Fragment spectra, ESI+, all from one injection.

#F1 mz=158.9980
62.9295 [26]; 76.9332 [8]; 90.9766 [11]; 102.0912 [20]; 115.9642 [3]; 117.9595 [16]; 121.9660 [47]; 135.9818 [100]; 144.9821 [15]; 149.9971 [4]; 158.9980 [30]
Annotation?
Likely inorganic or metal-containing ion. Confidence 0.80. Elutes at 9.8 min.

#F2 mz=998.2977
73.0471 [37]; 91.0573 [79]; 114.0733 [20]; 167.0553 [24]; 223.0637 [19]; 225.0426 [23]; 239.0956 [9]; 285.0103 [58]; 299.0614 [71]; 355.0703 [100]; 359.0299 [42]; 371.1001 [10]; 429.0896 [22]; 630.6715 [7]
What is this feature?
Likely siloxane background ion. Confidence 0.95. Elutes at 10.8 min.

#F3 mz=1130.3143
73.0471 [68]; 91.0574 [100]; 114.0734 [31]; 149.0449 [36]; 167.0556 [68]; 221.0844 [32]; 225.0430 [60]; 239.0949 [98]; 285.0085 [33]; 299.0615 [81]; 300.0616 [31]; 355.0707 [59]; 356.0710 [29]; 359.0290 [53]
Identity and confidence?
Likely siloxane background ion. Confidence 0.95. Elutes at 11.0 min.

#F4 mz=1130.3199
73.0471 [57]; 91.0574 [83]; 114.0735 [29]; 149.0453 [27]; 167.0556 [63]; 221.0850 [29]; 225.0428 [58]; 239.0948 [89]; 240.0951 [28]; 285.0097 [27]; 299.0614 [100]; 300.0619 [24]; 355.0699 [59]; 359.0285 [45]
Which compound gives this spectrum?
Likely siloxane background ion. Confidence 0.95. Elutes at 11.5 min.

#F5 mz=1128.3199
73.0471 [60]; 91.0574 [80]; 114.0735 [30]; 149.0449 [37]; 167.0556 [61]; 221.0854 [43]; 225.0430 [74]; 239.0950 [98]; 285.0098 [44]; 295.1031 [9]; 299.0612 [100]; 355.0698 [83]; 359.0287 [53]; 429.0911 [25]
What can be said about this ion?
Likely siloxane background ion. Confidence 0.95. Elutes at 11.5 min.

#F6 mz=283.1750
60.0449 [6]; 69.0702 [8] C5H9+; 89.0598 [100] C4H9O2+; 107.0605 [6]; 116.0526 [6]; 133.0859 [42] C6H13O3+; 162.0650 [7]; 200.0939 [8]; 201.1151 [7]; 241.1086 [19]; 241.1217 [12]; 241.1436 [11]; 242.1037 [25]; 242.1413 [16]
Best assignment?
Tentatively Hexaethylene glycol, OCCOCCOCCOCCOCCOCCO (C12H26O7, [M+H]+). Confidence 0.58. Elutes at 11.7 min.
Chance of each structure for C12H26O7 [M+H]+: Hexaethylene glycol, OCCOCCOCCOCCOCCOCCO: 0.58; other: 0.42

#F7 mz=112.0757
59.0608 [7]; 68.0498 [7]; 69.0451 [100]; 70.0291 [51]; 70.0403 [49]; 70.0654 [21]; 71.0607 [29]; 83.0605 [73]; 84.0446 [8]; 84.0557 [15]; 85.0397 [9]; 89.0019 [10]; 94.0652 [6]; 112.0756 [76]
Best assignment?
Likely formula C6H9NO ([M+H]+, ion C6H10NO+). Elutes at 11.8 min.

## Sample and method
Mass spectrometer: Q Exactive
Sample: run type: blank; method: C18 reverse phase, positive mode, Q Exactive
Dataset: ONR Primary - plasma
Repository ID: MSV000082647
